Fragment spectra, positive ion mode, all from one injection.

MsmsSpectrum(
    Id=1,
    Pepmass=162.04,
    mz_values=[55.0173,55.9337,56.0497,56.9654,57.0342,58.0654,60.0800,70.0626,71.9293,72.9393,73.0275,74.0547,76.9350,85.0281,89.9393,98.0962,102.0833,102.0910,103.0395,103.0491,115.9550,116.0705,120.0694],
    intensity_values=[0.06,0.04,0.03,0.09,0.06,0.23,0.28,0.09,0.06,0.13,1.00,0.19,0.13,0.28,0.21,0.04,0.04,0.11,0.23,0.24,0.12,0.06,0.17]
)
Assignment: Low-mass fragments fit 85.0281 C4H5O2+, 58.0654 C3H8N+. Retention 1.5 min.

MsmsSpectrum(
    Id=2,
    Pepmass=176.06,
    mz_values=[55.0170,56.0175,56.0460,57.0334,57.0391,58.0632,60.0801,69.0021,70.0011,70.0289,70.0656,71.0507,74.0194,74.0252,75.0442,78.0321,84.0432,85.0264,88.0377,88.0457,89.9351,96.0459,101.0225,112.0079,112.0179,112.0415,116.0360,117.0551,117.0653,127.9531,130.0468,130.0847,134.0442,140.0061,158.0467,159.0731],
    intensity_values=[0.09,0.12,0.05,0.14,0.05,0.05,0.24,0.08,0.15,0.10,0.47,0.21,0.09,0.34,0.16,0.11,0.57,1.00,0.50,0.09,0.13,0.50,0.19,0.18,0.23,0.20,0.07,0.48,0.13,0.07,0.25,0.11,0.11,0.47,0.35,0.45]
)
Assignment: Likely inorganic or metal-containing ion. A better scan would help confirm this. Retention 1.5 min.

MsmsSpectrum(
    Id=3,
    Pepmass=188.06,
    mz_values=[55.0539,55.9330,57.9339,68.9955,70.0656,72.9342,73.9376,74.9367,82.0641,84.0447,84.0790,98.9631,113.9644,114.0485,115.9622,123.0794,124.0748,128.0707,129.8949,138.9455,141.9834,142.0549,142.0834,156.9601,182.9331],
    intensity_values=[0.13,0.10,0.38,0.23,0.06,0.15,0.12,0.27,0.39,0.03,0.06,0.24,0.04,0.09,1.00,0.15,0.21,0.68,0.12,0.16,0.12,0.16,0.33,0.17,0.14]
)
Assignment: Likely inorganic or metal-containing ion. A better scan would help confirm this. Retention 1.5 min.

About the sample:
Organism or sample type: Mus musculus
Instrument: ABI Sciex 5600 TripleTOF
Preparation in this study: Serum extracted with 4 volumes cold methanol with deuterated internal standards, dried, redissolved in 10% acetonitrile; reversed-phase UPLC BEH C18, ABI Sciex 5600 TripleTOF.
Sample metadata: treatment: none (chow diet); material: serum; genotype: Ahr heterozygous (Ahr+/-); chromatography: Reversed phase; ACQUITY UPLC BEH C18 (100 x 2.1mm,1.7um)
Project: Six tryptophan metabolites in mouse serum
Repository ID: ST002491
